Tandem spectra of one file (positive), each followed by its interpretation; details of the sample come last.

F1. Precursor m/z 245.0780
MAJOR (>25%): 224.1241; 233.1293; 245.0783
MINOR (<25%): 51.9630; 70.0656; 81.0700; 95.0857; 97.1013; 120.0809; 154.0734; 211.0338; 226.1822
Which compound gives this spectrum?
Small ions: 95.0857 C7H11+, 81.0700 C6H9+, 70.0656 C4H8N+. Often a marker: 70.0656 (proline immonium); isomers are possible. tR 4.9 min.

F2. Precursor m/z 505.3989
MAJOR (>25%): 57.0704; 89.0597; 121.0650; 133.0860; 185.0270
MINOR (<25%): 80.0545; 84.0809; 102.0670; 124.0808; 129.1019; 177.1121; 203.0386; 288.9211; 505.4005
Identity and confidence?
Small ions: 133.0860 C6H13O3+, 129.1019 C6H13N2O+, 121.0650 C8H9O+, 89.0597 C4H9O2+, 84.0809 C5H10N+, 57.0704 C4H9+. Often a marker: 133.0860 (polyethylene glycol unit), 89.0597 (polyethylene glycol unit); isomers are possible. tR 5.0 min.

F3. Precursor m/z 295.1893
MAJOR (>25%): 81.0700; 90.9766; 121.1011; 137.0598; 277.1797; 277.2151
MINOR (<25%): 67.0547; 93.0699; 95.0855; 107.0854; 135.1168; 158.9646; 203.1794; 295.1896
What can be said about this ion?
Tentatively 6-Gingerol, CCCCCC(O)CC(=O)CCc1ccc(O)c(OC)c1 or a related isomer (C17H26O4, [M+H]+). Confidence 0.63. tR 5.0 min.
Peak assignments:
  67.0547: C5H7+
  81.0700: C6H9+
  93.0699: C7H9+
  95.0855: C7H11+
  107.0854: C8H11+ (C9H16O4 lost)
  121.1011: C9H13+ (C8H14O4 lost)
  135.1168: C10H15+ (C7H12O4 lost)
  137.0598: C8H9O2+ (C9H18O2 lost)
  203.1794: C15H23+ (C2H4O4 lost)
  277.1797: C17H25O3+ (H2O lost)
  295.1896: precursor
Possible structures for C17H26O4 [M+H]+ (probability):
  6-Gingerol, CCCCCC(O)CC(=O)CCc1ccc(O)c(OC)c1, p=0.36
  Nordihydrocapsiate, COc1cc(COC(=O)CCCCCC(C)C)ccc1O, p=0.04
  other, p=0.60

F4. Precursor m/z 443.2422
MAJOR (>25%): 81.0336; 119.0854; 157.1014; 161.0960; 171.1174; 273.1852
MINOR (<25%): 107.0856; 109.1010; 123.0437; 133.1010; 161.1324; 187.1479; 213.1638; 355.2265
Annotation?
Ion C26H35O6+, likely [M+H]+ of C26H34O6; structure open. Confidence 0.82. tR 5.1 min.
Peak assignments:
  81.0336: C5H5O+
  107.0856: C8H11+
  109.1010: C8H13+
  119.0854: C9H11+
  123.0437: C7H7O2+
  133.1010: C10H13+
  157.1014: C12H13+
  161.0960: C11H13O+
  161.1324: C12H17+
  171.1174: C13H15+
  187.1479: C14H19+
  213.1638: C16H21+
  273.1852: C18H25O2+ (C8H10O4 lost)
  355.2265: C23H31O3+ (C3H4O3 lost)

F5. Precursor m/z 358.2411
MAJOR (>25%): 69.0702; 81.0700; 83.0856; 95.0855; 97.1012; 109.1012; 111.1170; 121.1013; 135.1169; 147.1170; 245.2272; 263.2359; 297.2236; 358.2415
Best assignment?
Formula candidates: C19H36NO3S+ 0.89. Top candidate: [M+H]+ of C19H35NO3S. Under C19H36NO3S+: fragment formulas: 297.2236 C18H33OS+, 263.2359 C18H31O+, 245.2272 C18H29+, 147.1170 C11H15+, 135.1169 C10H15+, 121.1013 C9H13+, 111.1170 C8H15+, 109.1012 C8H13+, 97.1012 C7H13+, 95.0855 C7H11+, 83.0856 C6H11+, 81.0700 C6H9+, 69.0702 C5H9+. tR 5.1 min.

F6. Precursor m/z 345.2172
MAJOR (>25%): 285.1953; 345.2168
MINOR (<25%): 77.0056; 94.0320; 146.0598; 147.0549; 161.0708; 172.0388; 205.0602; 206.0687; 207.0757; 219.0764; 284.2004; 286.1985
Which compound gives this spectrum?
Ion C20H29N2O3+, likely [M+H]+ of C20H28N2O3; structure open. Confidence 0.84. tR 5.1 min.
Peak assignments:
  146.0598: C9H8NO+ (C11H21NO2 lost)
  147.0549: C8H7N2O+ (C12H22O2 lost)
  172.0388: C10H6NO2+ (C10H23NO lost)
  205.0602: C10H9N2O3+ (C10H20 lost)
  206.0687: C10H10N2O3+•
  207.0757: C10H11N2O3+ (C10H18 lost)
  219.0764: C11H11N2O3+ (C9H18 lost)
  284.2004: C19H26NO+ (CH3NO2 lost)
  285.1953: C18H25N2O+ (C2H4O2 lost)
  345.2168: precursor

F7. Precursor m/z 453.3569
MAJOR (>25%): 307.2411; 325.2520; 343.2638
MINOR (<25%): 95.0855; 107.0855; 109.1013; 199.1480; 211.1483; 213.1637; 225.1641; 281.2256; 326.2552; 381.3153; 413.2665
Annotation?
The ion is C27H49O5+. Some main peaks are unassigned, so the spectrum may be mixed. tR 5.1 min.

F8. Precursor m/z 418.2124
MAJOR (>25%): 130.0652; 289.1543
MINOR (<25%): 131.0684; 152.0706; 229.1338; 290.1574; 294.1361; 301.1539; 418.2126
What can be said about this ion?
Ion C25H28N3O3+, likely [M+H]+ of C25H27N3O3; structure open. Confidence 0.89. tR 5.2 min.
Peak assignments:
  130.0652: C9H8N+
  229.1338: C14H17N2O+ (C11H11NO2 lost)
  289.1543: C16H21N2O3+ (C9H7N lost)
  301.1539: C17H21N2O3+ (C8H7N lost)
  418.2126: precursor

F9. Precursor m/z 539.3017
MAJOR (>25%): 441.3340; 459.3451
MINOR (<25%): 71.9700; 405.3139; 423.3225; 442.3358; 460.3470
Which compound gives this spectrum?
Ion C27H48NaO7S+, likely [M+Na]+ of C27H48O7S; structure open. Class: Steroids and steroid derivatives. Confidence 0.89. tR 5.2 min.
Peak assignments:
  441.3340: C27H46NaO3+ (H2O4S lost)
  459.3451: C27H48NaO4+ (SO3 lost)

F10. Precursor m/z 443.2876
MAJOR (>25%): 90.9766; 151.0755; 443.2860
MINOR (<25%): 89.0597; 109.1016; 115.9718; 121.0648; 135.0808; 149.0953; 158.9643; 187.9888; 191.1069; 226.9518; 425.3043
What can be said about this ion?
Small ions: 151.0755 C9H11O2+, 135.0808 C9H11O+, 121.0648 C8H9O+, 109.1016 C8H13+, 89.0597 C4H9O2+. tR 5.3 min.

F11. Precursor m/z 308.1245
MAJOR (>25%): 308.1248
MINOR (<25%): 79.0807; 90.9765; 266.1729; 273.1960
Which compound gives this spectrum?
The ion is C17H19NNaO3+. This ion alone may not settle the call. tR 5.3 min.

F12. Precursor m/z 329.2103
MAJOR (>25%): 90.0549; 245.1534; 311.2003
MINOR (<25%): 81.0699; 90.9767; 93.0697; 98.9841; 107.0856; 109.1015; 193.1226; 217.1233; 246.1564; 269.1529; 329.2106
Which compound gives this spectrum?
Ion C21H29O3+, likely [M+H]+ of C21H28O3; structure open. Confidence 0.73. tR 5.3 min.
Peak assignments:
  81.0699: C6H9+
  93.0697: C7H9+
  107.0856: C8H11+
  109.1015: C8H13+
  193.1226: C12H17O2+ (C9H12O lost)
  217.1233: C14H17O2+ (C7H12O lost)
  245.1534: C16H21O2+ (C5H8O lost)
  269.1529: C18H21O2+ (C3H8O lost)
  311.2003: C21H27O2+ (H2O lost)
  329.2106: precursor

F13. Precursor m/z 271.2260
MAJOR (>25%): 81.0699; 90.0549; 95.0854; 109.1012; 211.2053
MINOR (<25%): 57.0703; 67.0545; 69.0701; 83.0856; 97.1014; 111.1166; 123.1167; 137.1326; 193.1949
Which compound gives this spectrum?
Ion C16H31O3+, likely [M+H]+ of C16H30O3; structure open. Confidence 0.77. tR 5.4 min.
Peak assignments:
  57.0703: C4H9+
  67.0545: C5H7+
  69.0701: C5H9+
  81.0699: C6H9+ (C10H22O3 lost)
  83.0856: C6H11+ (C10H20O3 lost)
  95.0854: C7H11+ (C9H20O3 lost)
  97.1014: C7H13+ (C9H18O3 lost)
  109.1012: C8H13+ (C8H18O3 lost)
  111.1166: C8H15+ (C8H16O3 lost)
  123.1167: C9H15+ (C7H16O3 lost)
  137.1326: C10H17+ (C6H14O3 lost)
  193.1949: C14H25+ (C2H6O3 lost)
  211.2053: C14H27O+ (C2H4O2 lost)

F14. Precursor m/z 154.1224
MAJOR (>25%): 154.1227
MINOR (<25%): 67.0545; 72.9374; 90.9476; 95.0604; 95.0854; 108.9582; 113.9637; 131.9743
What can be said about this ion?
The ion is C9H16NO+. tR 5.6 min.

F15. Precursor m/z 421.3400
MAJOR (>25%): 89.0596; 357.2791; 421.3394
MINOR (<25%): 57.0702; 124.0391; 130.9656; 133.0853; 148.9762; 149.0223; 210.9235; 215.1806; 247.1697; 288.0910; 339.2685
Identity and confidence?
The ion is C23H46N2NaO3+. This ion alone may not settle the call. tR 5.7 min.

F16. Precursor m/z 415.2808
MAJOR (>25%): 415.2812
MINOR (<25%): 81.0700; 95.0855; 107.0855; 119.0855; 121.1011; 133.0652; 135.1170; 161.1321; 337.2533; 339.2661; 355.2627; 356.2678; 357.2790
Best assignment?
[M+Na]+ of C24H40O4; best candidate, uncertain: Deoxycholic acid, CC(CCC(=O)O)C1CCC2C3CCC4CC(O)CCC4(C)C3CC(O)C12C. Confidence 0.62. tR 5.7 min.
Peak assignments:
  81.0700: C6H9+
  95.0855: C7H11+
  107.0855: C8H11+
  119.0855: C9H11+
  121.1011: C9H13+
  133.0652: C9H9O+
  135.1170: C10H15+
  161.1321: C12H17+
  337.2533: C24H33O+ (H7NaO3 lost)
  339.2661: C22H36NaO+ (C2H4O3 lost)
  355.2627: C24H35O2+ (H5NaO2 lost)
  357.2790: C24H37O2+ (H3NaO2 lost)
  415.2812: precursor
Possible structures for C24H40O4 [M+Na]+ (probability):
  Deoxycholic acid, CC(CCC(=O)O)C1CCC2C3CCC4CC(O)CCC4(C)C3CC(O)C12C, p=0.62
  other, p=0.38

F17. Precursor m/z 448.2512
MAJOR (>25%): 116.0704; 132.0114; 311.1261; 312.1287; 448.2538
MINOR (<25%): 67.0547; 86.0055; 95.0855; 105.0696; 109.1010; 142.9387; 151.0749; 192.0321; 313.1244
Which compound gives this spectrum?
Small ions: 116.0704 C5H10NO2+, 109.1010 C8H13+, 105.0696 C8H9+, 95.0855 C7H11+, 67.0547 C5H7+. tR 5.8 min.

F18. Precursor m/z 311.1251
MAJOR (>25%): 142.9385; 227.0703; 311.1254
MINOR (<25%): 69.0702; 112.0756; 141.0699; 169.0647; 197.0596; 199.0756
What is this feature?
Small ions: 141.0699 C11H9+, 112.0756 C6H10NO+, 69.0702 C5H9+. tR 5.8 min.

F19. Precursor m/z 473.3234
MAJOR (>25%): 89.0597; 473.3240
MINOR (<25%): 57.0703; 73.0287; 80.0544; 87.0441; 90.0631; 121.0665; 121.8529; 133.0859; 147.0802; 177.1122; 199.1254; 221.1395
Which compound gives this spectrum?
[M+Na]+ of C27H46O5, probably trihydroxycholestanoic acid, CC(CCCC(C)C1CCC2C3C(O)CC4CC(O)CCC4(C)C3CC(O)C12C)C(=O)O. Class: Steroids and steroid derivatives. This ion alone may not settle the call. Confidence 0.72. tR 5.8 min.
Peak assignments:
  57.0703: C4H9+
  73.0287: C3H5O2+
  87.0441: C4H7O2+ (*CC(C)C(=O)O)
  147.0802: C10H11O+
  473.3240: precursor

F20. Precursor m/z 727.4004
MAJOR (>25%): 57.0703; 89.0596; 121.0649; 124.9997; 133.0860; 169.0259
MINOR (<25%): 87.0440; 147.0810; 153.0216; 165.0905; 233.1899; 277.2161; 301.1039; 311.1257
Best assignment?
Small ions: 133.0860 C6H13O3+, 121.0649 C8H9O+, 89.0596 C4H9O2+, 87.0440 C4H7O2+, 57.0703 C4H9+. Often a marker: 133.0860 (polyethylene glycol unit), 89.0596 (polyethylene glycol unit); isomers are possible. tR 5.8 min.

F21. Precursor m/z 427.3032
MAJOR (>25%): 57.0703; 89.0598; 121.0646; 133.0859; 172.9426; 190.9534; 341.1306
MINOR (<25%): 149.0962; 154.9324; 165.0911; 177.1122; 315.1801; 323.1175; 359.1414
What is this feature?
Small ions: 149.0962 C10H13O+, 133.0859 C6H13O3+, 121.0646 C8H9O+, 89.0598 C4H9O2+, 57.0703 C4H9+. Often a marker: 133.0859 (polyethylene glycol unit), 89.0598 (polyethylene glycol unit); isomers are possible. tR 5.9 min.

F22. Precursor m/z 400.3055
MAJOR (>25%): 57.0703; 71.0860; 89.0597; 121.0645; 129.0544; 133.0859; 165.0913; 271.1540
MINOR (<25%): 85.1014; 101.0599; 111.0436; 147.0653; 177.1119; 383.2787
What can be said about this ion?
[M+NH4]+ of C22H38O5; best candidate, uncertain: Triton X-45(n=4), CC(C)(C)CC(C)(C)c1ccc(OCCOCCOCCOCCO)cc1. Class: Benzene and substituted derivatives. Confidence 0.70. tR 5.9 min.
Peak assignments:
  57.0703: C4H9+
  71.0860: C5H11+
  85.1014: C6H13+
  101.0599: C5H9O2+
  111.0436: C6H7O2+
  121.0645: C8H9O+
  129.0544: C6H9O3+
  147.0653: C6H11O4+
  165.0913: C10H13O2+
  271.1540: C14H23O5+ (C8H19N lost)
  383.2787: C22H39O5+ (NH3 lost)
Possible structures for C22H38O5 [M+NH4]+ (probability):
  Triton X-45(n=4), CC(C)(C)CC(C)(C)c1ccc(OCCOCCOCCOCCO)cc1, p=0.70
  other, p=0.30

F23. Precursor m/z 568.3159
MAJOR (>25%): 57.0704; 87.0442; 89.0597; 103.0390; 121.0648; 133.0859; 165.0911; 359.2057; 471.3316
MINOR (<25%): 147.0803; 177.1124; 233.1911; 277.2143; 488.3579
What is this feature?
[M+NH4]+ of C26H46O10S, probably CC(C)(C)CC(C)(C)c1ccc(OCCOCCOCCOCCOCCOCCOS(=O)(=O)O)cc1. Class: Benzene and substituted derivatives. Confidence 0.70. tR 5.9 min.
Peak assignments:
  57.0704: C4H9+ (*C(C)(C)C)
  87.0442: C4H7O2+
  89.0597: C4H9O2+
  103.0390: C4H7O3+
  121.0648: C8H9O+
  133.0859: C6H13O3+
  147.0803: C10H11O+
  165.0911: C10H13O2+
  177.1124: C8H17O4+
  359.2057: C18H31O7+
  471.3316: C26H47O7+ (*OCCOCCOCCOCCOCCOCCOc1ccc(C(C)(C)CC(C)(C)C)cc1)
  488.3579: C26H50NO7+ (SO3 lost)
Possible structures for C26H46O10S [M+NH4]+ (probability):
  CC(C)(C)CC(C)(C)c1ccc(OCCOCCOCCOCCOCCOCCOS(=O)(=O)O)cc1, p=0.70
  other, p=0.30

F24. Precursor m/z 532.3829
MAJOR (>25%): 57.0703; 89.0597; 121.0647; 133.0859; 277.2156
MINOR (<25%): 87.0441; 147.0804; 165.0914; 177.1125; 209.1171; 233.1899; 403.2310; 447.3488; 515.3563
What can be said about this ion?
[M+NH4]+ of C28H50O8, probably CC(C)(C)CC(C)(C)c1ccc(OCCOCCOCCOCCOCCOCCOCCO)cc1. Class: Benzene and substituted derivatives. Confidence 0.78. tR 6.0 min.
Peak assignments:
  57.0703: C4H9+ (*C(C)(C)C)
  87.0441: C4H7O2+
  121.0647: C8H9O+
  147.0804: C10H11O+
  165.0914: C10H13O2+
  209.1171: C12H17O3+
  233.1899: C16H25O+ (*CCOc1ccc(C(C)(C)CC(C)(C)C)cc1)
  277.2156: C18H29O2+ (*CCOCCOc1ccc(C(C)(C)CC(C)(C)C)cc1)
  403.2310: C20H35O8+ (*c1ccc(OCCOCCOCCOCCOCCOCCOCCO)cc1)
  515.3563: C28H51O8+ (NH3 lost)
Possible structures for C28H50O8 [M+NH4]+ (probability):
  CC(C)(C)CC(C)(C)c1ccc(OCCOCCOCCOCCOCCOCCOCCO)cc1, p=0.78
  other, p=0.22

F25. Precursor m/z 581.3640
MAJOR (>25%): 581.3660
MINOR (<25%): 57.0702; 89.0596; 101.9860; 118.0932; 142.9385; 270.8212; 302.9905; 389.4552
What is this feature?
The ion is C30H54NaO9+. This ion alone may not settle the call. tR 6.0 min.

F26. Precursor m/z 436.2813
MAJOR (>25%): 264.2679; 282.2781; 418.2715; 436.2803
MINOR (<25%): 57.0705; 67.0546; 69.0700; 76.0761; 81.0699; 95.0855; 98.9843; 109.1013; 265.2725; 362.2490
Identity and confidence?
Probably LPE O-16:2, C21H42NO6P, as [M+H]+. Confidence 0.73. tR 6.0 min.
Peak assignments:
  57.0705: C4H9+
  67.0546: C5H7+
  69.0700: C5H9+
  76.0761: C3H10NO+
  81.0699: C6H9+
  95.0855: C7H11+
  98.9843: H4O4P+
  109.1013: C8H13+
  264.2679: C18H34N+ (C3H9O6P lost)
  282.2781: C18H36NO+ (C3H7O5P lost)
  418.2715: C21H41NO5P+ (H2O lost)
  436.2803: precursor

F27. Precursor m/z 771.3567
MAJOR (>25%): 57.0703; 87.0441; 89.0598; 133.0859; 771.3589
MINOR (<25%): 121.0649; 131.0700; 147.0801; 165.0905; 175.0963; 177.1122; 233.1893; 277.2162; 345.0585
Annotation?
Small ions: 133.0859 C6H13O3+, 131.0700 C6H11O3+, 121.0649 C8H9O+, 89.0598 C4H9O2+, 87.0441 C4H7O2+, 57.0703 C4H9+. Often a marker: 133.0859 (polyethylene glycol unit), 89.0598 (polyethylene glycol unit); isomers are possible. tR 6.0 min.

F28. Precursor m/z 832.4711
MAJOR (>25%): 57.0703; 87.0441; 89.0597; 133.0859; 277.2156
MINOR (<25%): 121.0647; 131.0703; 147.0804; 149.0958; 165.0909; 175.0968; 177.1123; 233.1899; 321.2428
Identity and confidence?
Small ions: 133.0859 C6H13O3+, 131.0703 C6H11O3+, 121.0647 C8H9O+, 89.0597 C4H9O2+, 87.0441 C4H7O2+, 57.0703 C4H9+. Often a marker: 133.0859 (polyethylene glycol unit), 89.0597 (polyethylene glycol unit); isomers are possible. tR 6.0 min.

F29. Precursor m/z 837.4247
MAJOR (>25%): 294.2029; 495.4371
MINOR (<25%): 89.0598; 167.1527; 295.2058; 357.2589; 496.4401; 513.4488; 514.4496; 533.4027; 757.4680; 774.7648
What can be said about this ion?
Neutral losses: SO3 to 757.4680. Small ions: 89.0598 C4H9O2+. tR 6.0 min.

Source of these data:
Organism: Homo sapiens
MS platform: Q Exactive
Material: stool
Method: C18 RP UHPLC positive, Q Exactive
Treatment: stored in buffer
Title: Neurogerm Core buffer-stored samples.
Accession: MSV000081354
